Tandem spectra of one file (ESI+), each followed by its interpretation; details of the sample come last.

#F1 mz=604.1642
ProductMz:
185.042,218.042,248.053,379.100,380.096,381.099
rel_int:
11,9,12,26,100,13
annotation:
C6H10NaO5+,C9H9NNaO4+,C10H11NNaO5+,C16H20NaO9+,-,-
Interpretation: Ion C26H31NNaO14+, likely [M+Na]+ of C26H31NO14; structure open. tR 115 s.

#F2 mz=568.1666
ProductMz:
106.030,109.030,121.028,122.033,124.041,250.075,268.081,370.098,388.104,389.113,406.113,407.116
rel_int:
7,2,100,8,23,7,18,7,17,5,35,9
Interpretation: Precursor loses C6H10O5 to 406.113, C6H12O6 to 388.104. tR 109 s.

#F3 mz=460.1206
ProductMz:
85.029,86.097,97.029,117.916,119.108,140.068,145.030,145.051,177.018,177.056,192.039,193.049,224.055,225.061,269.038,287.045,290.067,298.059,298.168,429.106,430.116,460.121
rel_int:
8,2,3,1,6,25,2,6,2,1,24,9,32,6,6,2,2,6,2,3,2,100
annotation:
C4H5O2+,C5H12N+,C5H5O2+,-,-,C5H11NNaO2+,-,-,C9H5O4+,-,C8H9NaO4+•,C10H9O4+,C10H10NO5+,-,-,-,C14H12NO6+,-,-,-,-,C20H23NNaO10+ precursor
Interpretation: Ion formula probably C20H23NNaO10+. Another ion of the same compound would help confirm this. tR 109 s.

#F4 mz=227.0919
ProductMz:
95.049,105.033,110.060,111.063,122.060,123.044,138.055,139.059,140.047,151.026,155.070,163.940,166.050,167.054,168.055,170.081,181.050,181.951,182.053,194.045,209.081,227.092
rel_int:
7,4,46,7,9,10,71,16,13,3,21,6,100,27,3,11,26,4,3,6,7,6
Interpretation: Ion formula probably C11H15O5+. Some main peaks are unassigned, so the spectrum may be mixed. tR 111 s.

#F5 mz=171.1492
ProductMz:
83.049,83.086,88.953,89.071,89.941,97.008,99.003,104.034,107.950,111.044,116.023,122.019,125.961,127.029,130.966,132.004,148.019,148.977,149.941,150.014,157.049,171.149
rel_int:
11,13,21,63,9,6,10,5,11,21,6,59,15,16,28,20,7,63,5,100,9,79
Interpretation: Ion formula probably C9H19N2O+. This spectrum alone may not be enough to confirm it. Some main peaks are unassigned, so the spectrum may be mixed. tR 114 s.

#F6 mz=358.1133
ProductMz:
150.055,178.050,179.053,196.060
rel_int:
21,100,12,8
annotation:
C8H8NO2+,C9H8NO3+,-,C9H10NO4+
Interpretation: Likely HMBOA + O-Hex, COc1ccc2c(c1)OC(OC1OC(CO)C(O)C(O)C1O)C(=O)N2 or a close isomer (C15H19NO9, [M+H]+). tR 117 s.
Structure candidates for C15H19NO9 [M+H]+, most likely first: HMBOA + O-Hex, COc1ccc2c(c1)OC(OC1OC(CO)C(O)C(O)C1O)C(=O)N2, p=75%; COc1ccc2c(c1)OC(C1OC(CO)C(O)C(O)C1O)C(=O)N2O, p=3%; something else, p=22%

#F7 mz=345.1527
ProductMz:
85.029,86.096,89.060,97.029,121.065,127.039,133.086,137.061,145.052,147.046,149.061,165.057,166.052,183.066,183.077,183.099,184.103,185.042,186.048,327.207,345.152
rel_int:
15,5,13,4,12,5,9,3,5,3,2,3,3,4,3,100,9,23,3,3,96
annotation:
C4H5O2+,-,C4H9O2+,-,C8H9O+,C6H7O3+,C6H13O3+,-,-,-,-,-,-,-,-,C8H16NaO3+,-,C6H10NaO5+,-,-,C14H26NaO8+ precursor
Interpretation: Ion C14H26NaO8+, likely [M+Na]+ of C14H26O8; structure open. tR 110 s.

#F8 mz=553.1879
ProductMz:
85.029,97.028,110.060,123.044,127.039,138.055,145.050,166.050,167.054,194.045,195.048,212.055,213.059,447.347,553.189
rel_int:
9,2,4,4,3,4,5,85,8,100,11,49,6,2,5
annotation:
C4H5O2+,-,-,-,-,C7H8NO2+,C6H9O4+,C8H8NO3+,-,C9H8NO4+,-,C9H10NO5+,-,-,C21H33N2O15+ precursor
Interpretation: [M+NH4]+ of C21H29NO15; a weak lead is DIBOA dihexose, COc1ccc2c(c1)OC(OC1OC(CO)C(O)C(OC3OC(CO)C(O)C(O)C3O)C1O)C(=O)N2O or something close to it. Likely class: Benzoxazines. tR 110 s.
Structure candidates for C21H29NO15 [M+NH4]+, most likely first: DIBOA dihexose, COc1ccc2c(c1)OC(OC1OC(CO)C(O)C(OC3OC(CO)C(O)C(O)C3O)C1O)C(=O)N2O, p=26%; COc1ccc2c(c1)OC(OC1OC(CO)C(O)C(O)C1O)C(=O)N2OC1OC(CO)C(O)C(O)C1O, p=13%; COc1ccc2c(c1)OC(OC1OC(COC3OC(CO)C(O)C(O)C3O)C(O)C(O)C1O)C(=O)N2O (in silico), p=5%; COc1ccc2c(c1)OC(OC1OC(CO)C(OC3OC(CO)C(O)C(O)C3O)C(O)C1O)C(=O)N2O (in silico), p=3%; DIMBOA + O-Hex-Hex, COc1ccc2c(c1)OC(OC1OC(CO)C(O)C(O)C1OC1OC(CO)C(O)C(O)C1O)C(=O)N2O (in silico), p=3%; something else, p=50%

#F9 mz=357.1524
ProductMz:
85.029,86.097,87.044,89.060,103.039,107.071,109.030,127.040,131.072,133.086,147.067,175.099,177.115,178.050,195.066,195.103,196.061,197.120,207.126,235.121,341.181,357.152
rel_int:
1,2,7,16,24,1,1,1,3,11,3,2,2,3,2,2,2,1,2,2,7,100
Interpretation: Small ions: 103.039 C4H7O3+, 89.060 C4H9O2+, 87.044 C4H7O2+, 86.097 C5H12N+, 85.029 C4H5O2+. Possible markers: 89.060 (polyethylene glycol unit). tR 109 s.

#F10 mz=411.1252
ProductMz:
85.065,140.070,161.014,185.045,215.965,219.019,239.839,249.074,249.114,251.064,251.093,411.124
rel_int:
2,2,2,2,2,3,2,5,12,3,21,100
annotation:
C5H9O+,-,-,C8H9O5+,-,-,-,C11H14NaO5+,C14H17O4+,-,C13H15O5+,C17H24NaO10+ precursor
Interpretation: Ion formula probably C17H24NaO10+. A better scan would help confirm this. tR 111 s.

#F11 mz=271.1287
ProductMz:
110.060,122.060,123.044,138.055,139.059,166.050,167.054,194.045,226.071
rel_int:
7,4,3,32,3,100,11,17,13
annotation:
C6H8NO+,-,-,C7H8NO2+,-,C8H8NO3+,-,C9H8NO4+ (C3H11NO lost),C10H12NO5+ (C2H7N lost)
Interpretation: Ion formula probably C12H19N2O5+. tR 113 s.
Structure candidates for C12H15NO5 [M+NH4]+, most likely first: CCOC1Oc2cc(OC)ccc2N(OC)C1=O (in silico), p=11%; something else, p=89%

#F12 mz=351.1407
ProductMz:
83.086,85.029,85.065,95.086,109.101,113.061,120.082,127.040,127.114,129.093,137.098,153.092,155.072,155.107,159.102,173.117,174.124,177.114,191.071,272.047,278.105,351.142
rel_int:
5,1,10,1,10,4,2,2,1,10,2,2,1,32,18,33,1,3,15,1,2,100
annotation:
C6H11+,C4H5O2+,C5H9O+,-,C8H13+,C6H9O2+,-,C6H7O3+,-,-,-,-,-,C9H15O2+,C8H15O3+,C9H17O3+,-,-,C11H11O3+,-,-,C16H24NaO7+ precursor
Interpretation: Ion formula probably C16H24NaO7+. tR 117 s.

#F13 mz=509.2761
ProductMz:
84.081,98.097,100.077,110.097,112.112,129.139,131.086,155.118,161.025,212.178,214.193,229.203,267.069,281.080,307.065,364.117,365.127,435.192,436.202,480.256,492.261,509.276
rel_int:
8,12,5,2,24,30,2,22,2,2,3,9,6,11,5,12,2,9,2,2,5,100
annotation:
C5H10N+,C6H12N+,C5H10NO+,C7H12N+,C7H14N+,C7H17N2+,C10H11+,C8H15N2O+,-,-,-,C11H25N4O+,-,C17H13O4+,-,-,-,C25H27N2O5+ (C3H10N2 lost),-,-,-,C28H37N4O5+ precursor
Interpretation: Ion C28H37N4O5+, likely [M+H]+ of C28H36N4O5; structure open. tR 108 s.

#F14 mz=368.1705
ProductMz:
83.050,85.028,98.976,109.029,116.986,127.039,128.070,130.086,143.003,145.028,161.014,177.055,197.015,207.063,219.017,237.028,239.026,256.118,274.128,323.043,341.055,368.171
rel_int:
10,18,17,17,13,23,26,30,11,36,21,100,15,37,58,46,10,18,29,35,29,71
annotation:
C5H7O+,C4H5O2+,-,C6H5O2+,-,C6H7O3+,C6H10NO2+,C6H12NO2+,-,C9H5O2+,-,C10H9O3+,-,-,-,C10H7NO6+•,-,C12H18NO5+,C12H20NO6+ (C6H6O lost),-,-,C18H26NO7+ precursor
Interpretation: Ion formula probably C18H26NO7+. A better scan would help confirm this. tR 106 s.

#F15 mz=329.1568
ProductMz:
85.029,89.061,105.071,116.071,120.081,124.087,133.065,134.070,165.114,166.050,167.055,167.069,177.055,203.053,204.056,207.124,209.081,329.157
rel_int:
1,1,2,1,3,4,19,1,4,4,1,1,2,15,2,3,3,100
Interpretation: Small ions: 120.081 C8H10N+, 89.061 C4H9O2+. Possible markers: 120.081 (phenylalanine immonium). tR 107 s.

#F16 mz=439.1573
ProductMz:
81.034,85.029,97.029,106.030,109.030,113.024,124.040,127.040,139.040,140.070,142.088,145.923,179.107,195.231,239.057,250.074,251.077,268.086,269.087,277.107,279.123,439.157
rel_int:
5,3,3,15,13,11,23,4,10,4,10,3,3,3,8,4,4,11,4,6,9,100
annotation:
C5H5O+,C4H5O2+,C5H5O2+,C6H4NO+,-,C5H5O3+,C6H6NO2+,C6H7O3+,-,-,-,-,C11H15O2+,-,C14H9NO3+•,-,C9H15O8+,-,-,C15H17O5+,C15H19O5+,C16H27N2O12+ precursor
Interpretation: Ion formula probably C16H27N2O12+. Another ion of the same compound would help confirm this. tR 110 s.

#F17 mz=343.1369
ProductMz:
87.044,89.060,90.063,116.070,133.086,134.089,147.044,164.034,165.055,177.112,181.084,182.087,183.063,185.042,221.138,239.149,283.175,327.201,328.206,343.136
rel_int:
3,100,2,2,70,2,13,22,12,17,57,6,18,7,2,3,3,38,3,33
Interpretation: Precursor loses C6H10O5 to 181.084. Small ions: 89.060 C4H9O2+. Possible markers: 89.060 (polyethylene glycol unit). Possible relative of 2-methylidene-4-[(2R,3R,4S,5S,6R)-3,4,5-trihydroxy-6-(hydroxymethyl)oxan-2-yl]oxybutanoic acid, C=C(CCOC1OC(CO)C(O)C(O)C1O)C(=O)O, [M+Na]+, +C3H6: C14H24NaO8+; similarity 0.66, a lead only. tR 106 s.

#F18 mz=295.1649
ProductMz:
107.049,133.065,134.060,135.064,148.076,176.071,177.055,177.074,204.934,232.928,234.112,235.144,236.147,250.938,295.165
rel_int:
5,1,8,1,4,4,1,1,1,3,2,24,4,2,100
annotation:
C7H7O+,-,C8H8NO+,-,C9H10NO+,C10H10NO2+,-,-,-,-,C13H16NO3+ (C2H7NO lost),C13H19N2O2+ (C2H4O2 lost),-,-,C15H23N2O4+ precursor
Interpretation: [M+H]+ of C15H22N2O4; a weak lead is H-Tyr-Leu-OH, CC(C)CC(NC(=O)C(N)Cc1ccc(O)cc1)C(=O)O or something close to it. A better scan would help confirm this. tR 109 s.
Structure candidates for C15H22N2O4 [M+H]+, most likely first: H-Tyr-Leu-OH, CC(C)CC(NC(=O)C(N)Cc1ccc(O)cc1)C(=O)O, p=5%; H-Tyr-Ile-OH, CCC(C)C(NC(=O)C(N)Cc1ccc(O)cc1)C(=O)O, p=5%; CCCCC(NC(=O)C(N)Cc1ccc(O)cc1)C(=O)O, p=3%; something else, p=87%

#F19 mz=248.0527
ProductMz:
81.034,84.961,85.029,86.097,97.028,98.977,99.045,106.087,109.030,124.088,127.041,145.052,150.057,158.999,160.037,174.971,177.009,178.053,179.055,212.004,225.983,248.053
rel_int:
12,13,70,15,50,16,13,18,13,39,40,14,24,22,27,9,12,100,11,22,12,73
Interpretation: Ion formula C10H11NNaO5+; adduct and structure open. Another ion of the same compound would help confirm this. tR 116 s.

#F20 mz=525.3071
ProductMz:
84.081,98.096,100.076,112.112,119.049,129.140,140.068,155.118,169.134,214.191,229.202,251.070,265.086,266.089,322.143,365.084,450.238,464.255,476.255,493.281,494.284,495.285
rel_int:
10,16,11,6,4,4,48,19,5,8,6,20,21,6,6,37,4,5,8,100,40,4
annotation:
C5H10N+,C6H12N+,C5H10NO+,C7H14N+,C8H7O+,-,-,C8H15N2O+,C9H17N2O+,C11H24N3O+,C11H25N4O+,C16H11O3+,C17H13O3+,-,C20H20NO3+,-,-,C27H34N3O4+ (C2H7NO lost),C28H34N3O4+ (CH7NO lost),C28H37N4O4+ (CH4O lost),-,-
Interpretation: Ion C29H41N4O5+, likely [M+H]+ of C29H40N4O5; structure open. A better scan would help confirm this. tR 116 s.
Structure candidates for C29H40N4O5 [M+H]+, most likely first: COc1cc(C=CC(=O)N(CCCNCCCCNCCCN)C(=O)C=Cc2ccc(O)cc2)ccc1O, p=15%; COc1cc(C=CC(=O)N2CCCCNCCCNC(c3ccc(O)cc3)CC(=O)NCCC2)ccc1O (in silico), p=8%; something else, p=77%

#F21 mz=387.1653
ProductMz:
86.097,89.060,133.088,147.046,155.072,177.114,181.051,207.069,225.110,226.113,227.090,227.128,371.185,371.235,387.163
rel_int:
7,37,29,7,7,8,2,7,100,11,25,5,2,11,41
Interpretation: Small ions: 89.060 C4H9O2+, 86.097 C5H12N+. Possible markers: 89.060 (polyethylene glycol unit). tR 112 s.

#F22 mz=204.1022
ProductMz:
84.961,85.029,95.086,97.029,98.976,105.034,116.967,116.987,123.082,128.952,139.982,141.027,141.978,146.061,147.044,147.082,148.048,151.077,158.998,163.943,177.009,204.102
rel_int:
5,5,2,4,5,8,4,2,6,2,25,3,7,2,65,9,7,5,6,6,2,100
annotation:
-,C4H5O2+,-,C5H5O2+,-,C7H5O+ (C5H9NO lost),-,-,-,-,-,-,-,-,C9H7O2+ (C3H7N lost),-,-,-,-,-,-,C12H14NO2+ precursor
Interpretation: Ion formula probably C12H14NO2+. tR 108 s.

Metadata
Organism or sample type: Zea mays
MS platform: Q-Exactive
Preparation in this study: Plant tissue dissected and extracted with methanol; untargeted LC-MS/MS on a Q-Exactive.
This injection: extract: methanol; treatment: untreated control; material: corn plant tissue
Project: Corn-Bacillus Interaction V
Tags: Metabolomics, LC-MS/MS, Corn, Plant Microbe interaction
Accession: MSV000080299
